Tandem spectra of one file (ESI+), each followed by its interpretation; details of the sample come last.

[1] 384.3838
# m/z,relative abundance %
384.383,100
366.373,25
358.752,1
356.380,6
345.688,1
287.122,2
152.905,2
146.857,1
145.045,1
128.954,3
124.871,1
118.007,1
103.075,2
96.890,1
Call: Tentative composition C24H50NO2+. Another ion of the same compound would help confirm this. Confidence 0.89. Eluted at 28.4 min.
Assigned peaks: m/z 384.383 C24H50NO2+ (precursor); m/z 366.373 C24H48NO+; m/z 103.075 C5H11O2+

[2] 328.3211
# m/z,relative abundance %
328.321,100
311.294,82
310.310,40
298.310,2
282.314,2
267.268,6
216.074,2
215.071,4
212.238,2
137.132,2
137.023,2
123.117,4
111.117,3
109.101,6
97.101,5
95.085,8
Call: [M+H]+ of C20H41NO2; probably NAE 18:0, CCCCCCCCCCCCCCCCCC(=O)NCCO or a near isomer. Likely class: Organonitrogen compounds. Confidence 0.70. Eluted at 28.4 min.
Assigned peaks: m/z 328.321 C20H42NO2+ (precursor); m/z 311.294 C20H39O2+; m/z 310.310 C20H40NO+; m/z 267.268 C18H35O+; m/z 123.117 C9H15+; m/z 109.101 C8H13+; m/z 97.101 C7H13+; m/z 95.085 C7H11+
Structure candidates for C20H41NO2 [M+H]+, most likely first: NAE 18:0, CCCCCCCCCCCCCCCCCC(=O)NCCO: 0.70; none of these: 0.30

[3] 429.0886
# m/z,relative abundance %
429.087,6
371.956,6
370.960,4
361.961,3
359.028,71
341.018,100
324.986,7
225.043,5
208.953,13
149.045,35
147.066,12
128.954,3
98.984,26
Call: Reads as siloxane background ion. Confidence 0.95. Eluted at 28.9 min.

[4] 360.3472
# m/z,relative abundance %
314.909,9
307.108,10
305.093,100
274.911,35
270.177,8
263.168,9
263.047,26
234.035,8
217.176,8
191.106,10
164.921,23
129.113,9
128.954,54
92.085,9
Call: Tentative composition C21H46NO3+. A better scan would help confirm this. Eluted at 29.1 min.

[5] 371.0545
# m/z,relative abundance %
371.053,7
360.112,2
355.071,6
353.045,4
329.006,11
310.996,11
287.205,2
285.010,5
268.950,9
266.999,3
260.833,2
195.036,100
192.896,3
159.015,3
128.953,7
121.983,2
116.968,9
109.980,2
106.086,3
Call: Reads as metal adduct ion. A better scan would help confirm this. Confidence 0.76. Eluted at 29.1 min.

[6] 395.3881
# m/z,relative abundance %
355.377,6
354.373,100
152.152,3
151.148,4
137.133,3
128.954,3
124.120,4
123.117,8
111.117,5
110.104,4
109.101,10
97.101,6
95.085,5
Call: Composition C26H51O2+; not identified further. A better scan would help confirm this. Some main peaks are unassigned, so the spectrum may be mixed. Eluted at 29.6 min.

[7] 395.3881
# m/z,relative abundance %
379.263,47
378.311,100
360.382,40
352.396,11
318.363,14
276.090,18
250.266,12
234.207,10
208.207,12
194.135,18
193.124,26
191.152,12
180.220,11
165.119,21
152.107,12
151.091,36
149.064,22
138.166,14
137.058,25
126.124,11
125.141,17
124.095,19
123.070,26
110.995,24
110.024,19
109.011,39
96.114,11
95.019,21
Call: Composition C26H51O2+; not identified further. A better scan would help confirm this. Some main peaks are unassigned, so the spectrum may be mixed. Eluted at 29.6 min.

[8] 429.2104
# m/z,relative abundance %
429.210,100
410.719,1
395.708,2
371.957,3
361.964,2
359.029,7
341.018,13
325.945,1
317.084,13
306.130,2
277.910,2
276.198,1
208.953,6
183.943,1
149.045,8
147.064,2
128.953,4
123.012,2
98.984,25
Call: Reads as siloxane background ion. Confidence 0.95. Eluted at 30.0 min.

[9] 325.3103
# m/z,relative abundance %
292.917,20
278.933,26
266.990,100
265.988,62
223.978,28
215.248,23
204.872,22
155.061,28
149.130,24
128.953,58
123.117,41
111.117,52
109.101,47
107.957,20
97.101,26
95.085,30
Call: Tentative composition C21H41O2+. A better scan would help confirm this. Eluted at 30.1 min.

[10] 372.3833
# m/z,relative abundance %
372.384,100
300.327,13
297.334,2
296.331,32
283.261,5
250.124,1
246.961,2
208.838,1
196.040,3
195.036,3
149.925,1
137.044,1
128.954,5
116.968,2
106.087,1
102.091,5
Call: Ranked ion formulas (unconfirmed): C23H50NO2+ (49% of fragment height). If right, neutral C23H49NO2, [M+H]+. Assuming C23H50NO2+: peaks explained: 300.327 C19H42NO+, 296.331 C20H42N+, 106.087 C4H12NO2+, 102.091 C5H12NO+. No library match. Eluted at 30.2 min.

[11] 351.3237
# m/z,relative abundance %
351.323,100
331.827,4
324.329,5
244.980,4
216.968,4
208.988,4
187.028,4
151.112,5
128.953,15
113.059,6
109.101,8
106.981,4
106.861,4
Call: Low-mass fragments fit 151.112 C10H15O+, 109.101 C8H13+. No formula scored well. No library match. Eluted at 30.5 min.

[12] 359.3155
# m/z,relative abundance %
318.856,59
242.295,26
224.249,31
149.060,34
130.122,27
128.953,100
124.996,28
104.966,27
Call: Tentative composition C21H43O4+. A better scan would help confirm this. Eluted at 30.6 min.

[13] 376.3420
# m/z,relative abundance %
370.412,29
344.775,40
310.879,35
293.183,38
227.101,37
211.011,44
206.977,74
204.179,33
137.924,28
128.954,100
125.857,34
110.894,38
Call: Tentative composition C21H46NO4+. A better scan would help confirm this. Eluted at 30.7 min.

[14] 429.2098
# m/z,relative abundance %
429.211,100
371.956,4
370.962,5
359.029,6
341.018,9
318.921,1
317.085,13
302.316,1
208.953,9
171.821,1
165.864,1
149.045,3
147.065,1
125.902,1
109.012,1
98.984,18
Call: Reads as siloxane background ion. A better scan would help confirm this. Confidence 0.93. Eluted at 31.1 min.

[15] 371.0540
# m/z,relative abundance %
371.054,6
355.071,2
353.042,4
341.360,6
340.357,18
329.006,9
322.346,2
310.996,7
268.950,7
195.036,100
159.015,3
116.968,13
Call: Reads as metal adduct ion. A better scan would help confirm this. Confidence 0.76. Eluted at 31.1 min.

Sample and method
Source: Homo sapiens
MS platform: LTQ Orbitrap Velos
Study design: Human Calu-3 2B4 lung cells were mock-treated or infected with MERS-CoV variants (icMERS, RFP-reporter, and deletion mutants delta16, delta35, delta4b) and sampled over a time course. Lipid extracts were analysed to study the host lipidome response to infection.
Sample metadata: time: 0 hours; treatment: MERS-CoV expressing RFP infection; material: Calu-3 2B4 cells; method: lipidomics, positive mode
Dataset: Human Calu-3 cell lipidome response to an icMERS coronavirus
